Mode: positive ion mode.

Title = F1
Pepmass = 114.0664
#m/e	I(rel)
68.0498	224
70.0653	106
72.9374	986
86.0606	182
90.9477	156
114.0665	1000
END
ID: Tentative composition C4H8N3O+. The spectrum may be mixed. RT = 679 s CE 40.

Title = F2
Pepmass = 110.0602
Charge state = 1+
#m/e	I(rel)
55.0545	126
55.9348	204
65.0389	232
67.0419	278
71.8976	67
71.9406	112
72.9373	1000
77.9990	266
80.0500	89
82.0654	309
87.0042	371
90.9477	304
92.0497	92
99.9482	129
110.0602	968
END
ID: Tentative composition C6H8NO+. Some main peaks are unassigned, so the spectrum may be mixed. RT = 725 s CE 40.

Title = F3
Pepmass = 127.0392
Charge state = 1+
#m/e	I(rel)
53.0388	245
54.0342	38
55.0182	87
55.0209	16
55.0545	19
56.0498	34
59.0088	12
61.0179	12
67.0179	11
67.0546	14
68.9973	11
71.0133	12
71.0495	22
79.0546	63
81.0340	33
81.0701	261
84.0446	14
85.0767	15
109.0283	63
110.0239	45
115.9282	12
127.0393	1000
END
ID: The ion is C6H7O3+. RT = 627 s CE 40.

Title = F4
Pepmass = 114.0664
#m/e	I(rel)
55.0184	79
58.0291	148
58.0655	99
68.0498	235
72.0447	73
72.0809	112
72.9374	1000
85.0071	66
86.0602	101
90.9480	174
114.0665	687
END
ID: Tentative composition C4H8N3O+. The spectrum may be mixed. RT = 591 s CE 40.

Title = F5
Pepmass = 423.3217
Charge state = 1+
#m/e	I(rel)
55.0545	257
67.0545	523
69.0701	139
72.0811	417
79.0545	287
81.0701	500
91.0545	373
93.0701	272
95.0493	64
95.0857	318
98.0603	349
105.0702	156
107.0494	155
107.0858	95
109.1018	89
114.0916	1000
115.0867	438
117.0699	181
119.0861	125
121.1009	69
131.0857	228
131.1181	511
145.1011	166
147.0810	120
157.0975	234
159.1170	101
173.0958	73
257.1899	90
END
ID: Tentative composition C24H43N2O4+. (p = 0.69). RT = 709 s CE 40.
Annotated peaks: 55.0545 C4H7+; 67.0545 C5H7+; 69.0701 C5H9+; 72.0811 C4H10N+; 79.0545 C6H7+; 81.0701 C6H9+; 91.0545 C7H7+; 93.0701 C7H9+; 95.0493 C6H7O+; 95.0857 C7H11+; 98.0603 C5H8NO+; 105.0702 C8H9+; 107.0494 C7H7O+; 107.0858 C8H11+; 109.1018 C8H13+; 114.0916 C6H12NO+; 115.0867 C5H11N2O+; 117.0699 C9H9+; 119.0861 C9H11+; 121.1009 C9H13+; 131.0857 C10H11+; 131.1181 C6H15N2O+; 145.1011 C11H13+; 147.0810 C10H11O+; 157.0975 C7H13N2O2+; 159.1170 C12H15+; 173.0958 C12H13O+

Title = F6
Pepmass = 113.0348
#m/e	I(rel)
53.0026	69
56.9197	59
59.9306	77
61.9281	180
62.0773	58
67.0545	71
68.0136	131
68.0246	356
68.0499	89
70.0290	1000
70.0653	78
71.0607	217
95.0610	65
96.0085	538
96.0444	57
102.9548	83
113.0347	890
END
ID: Tentatively Uracil, O=c1cc[nH]c(=O)[nH]1 (C4H4N2O2, [M+H]+). (p = 0.51). RT = 724 s CE 40.
Annotated peaks: 53.0026 C3HO+ (loss of CH4N2O); 68.0136 C3H2NO+ (loss of CH3NO); 70.0290 C3H4NO+ (loss of HNCO); 96.0085 C4H2NO2+ (loss of NH3); 113.0347 C4H5N2O2+ precursor
Possible structures for C4H4N2O2 [M+H]+ (probability): Uracil, O=c1cc[nH]c(=O)[nH]1 (0.51); 4-iminooxazin-3-one, N=c1cco[nH]c1=O (0.06); none of these (0.43)

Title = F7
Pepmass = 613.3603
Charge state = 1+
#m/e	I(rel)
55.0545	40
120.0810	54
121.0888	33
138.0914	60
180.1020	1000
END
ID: Tentative composition C33H49N4O7+. A better scan would help confirm this. (p = 0.69). RT = 611 s CE 40.
Annotated peaks: 120.0810 C8H10N+; 138.0914 C8H12NO+; 180.1020 C10H14NO2+

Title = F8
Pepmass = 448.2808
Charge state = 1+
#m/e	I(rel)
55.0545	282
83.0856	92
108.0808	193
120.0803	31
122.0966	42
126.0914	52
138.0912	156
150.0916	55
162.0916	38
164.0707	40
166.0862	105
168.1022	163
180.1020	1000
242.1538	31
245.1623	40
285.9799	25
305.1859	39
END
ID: Tentative composition C24H38N3O5+. (p = 0.61). RT = 588 s CE 40.
Annotated peaks: 55.0545 C4H7+; 83.0856 C6H11+; 108.0808 C7H10N+; 122.0966 C8H12N+; 126.0914 C7H12NO+; 138.0912 C8H12NO+; 150.0916 C9H12NO+; 166.0862 C9H12NO2+; 168.1022 C9H14NO2+; 180.1020 C10H14NO2+

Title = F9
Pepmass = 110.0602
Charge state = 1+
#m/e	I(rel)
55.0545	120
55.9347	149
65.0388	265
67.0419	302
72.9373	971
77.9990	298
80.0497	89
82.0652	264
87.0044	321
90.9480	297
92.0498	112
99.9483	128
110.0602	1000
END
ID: Tentative composition C6H8NO+. Some main peaks are unassigned, so the spectrum may be mixed. RT = 619 s CE 40.

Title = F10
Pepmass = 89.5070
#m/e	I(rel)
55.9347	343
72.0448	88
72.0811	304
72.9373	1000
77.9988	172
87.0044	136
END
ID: Not annotated. RT = 668 s CE 40.

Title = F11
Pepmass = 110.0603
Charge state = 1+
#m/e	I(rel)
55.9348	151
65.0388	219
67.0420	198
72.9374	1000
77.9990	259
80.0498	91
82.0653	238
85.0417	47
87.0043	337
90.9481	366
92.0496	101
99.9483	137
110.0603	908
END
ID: Tentative composition C6H8NO+. Some main peaks are unassigned, so the spectrum may be mixed. RT = 674 s CE 40.

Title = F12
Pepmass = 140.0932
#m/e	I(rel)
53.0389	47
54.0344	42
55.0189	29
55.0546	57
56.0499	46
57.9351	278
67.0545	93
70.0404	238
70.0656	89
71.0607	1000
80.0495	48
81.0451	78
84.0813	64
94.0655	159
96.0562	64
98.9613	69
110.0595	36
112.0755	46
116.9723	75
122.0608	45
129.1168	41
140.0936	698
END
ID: [M+H]+ of C5H9N5; a weak lead is 2-N,2-N-dimethyl-1,3,5-triazine-2,4-diamine, CN(C)c1ncnc(N)n1 or something close to it. (p = 0.50). RT = 711 s CE 40.
Annotated peaks: 54.0344 C3H4N+ (loss of C2H6N4); 56.0499 C3H6N+ (loss of C2H4N4); 71.0607 C3H7N2+ (loss of C2H3N3); 81.0451 C4H5N2+ (loss of CH5N3); 96.0562 C4H6N3+ (loss of CH4N2); 140.0936 C5H10N5+ precursor
Possible structures for C5H9N5 [M+H]+ (probability): 2-N,2-N-dimethyl-1,3,5-triazine-2,4-diamine, CN(C)c1ncnc(N)n1 (0.38); none of these (0.62)

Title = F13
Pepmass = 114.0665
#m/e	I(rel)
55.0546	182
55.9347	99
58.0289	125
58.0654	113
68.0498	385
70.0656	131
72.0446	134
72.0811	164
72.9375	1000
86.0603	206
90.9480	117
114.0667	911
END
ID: Tentative composition C4H8N3O+. The spectrum may be mixed. RT = 648 s CE 40.

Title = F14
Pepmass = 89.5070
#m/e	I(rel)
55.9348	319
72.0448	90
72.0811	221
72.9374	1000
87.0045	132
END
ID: No annotation. RT = 587 s CE 40.

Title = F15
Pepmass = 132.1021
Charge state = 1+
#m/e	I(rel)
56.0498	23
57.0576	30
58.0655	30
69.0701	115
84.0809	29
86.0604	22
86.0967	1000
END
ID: [M+H]+ of C6H13NO2; a weak lead is Isoleucine, CCC(C)C(N)C(=O)O or something close to it. Class: Carboxylic acids and derivatives. (p = 0.53). RT = 729 s CE 40.
Annotated peaks: 69.0701 C5H9+ (loss of CH5NO2); 86.0967 C5H12N+ (loss of CH2O2)
Possible structures for C6H13NO2 [M+H]+ (probability): Isoleucine, CCC(C)C(N)C(=O)O (0.26); Leucine, CC(C)CC(N)C(=O)O (0.09); Norleucine, CCCCC(N)C(=O)O (0.03); none of these (0.62)

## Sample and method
Species: Homo sapiens
Acquired on: Thermo Fusion Tribrid Orbitrap
Material: feces
Extract: 80% methanol with 0.1% formic acid
Sample: chromatography: Reversed phase; BEH C18 column (2.1 × 100 mm, 1.7 µm particle size; ); treatment: defined diet
Dataset: Global profiling for human feces
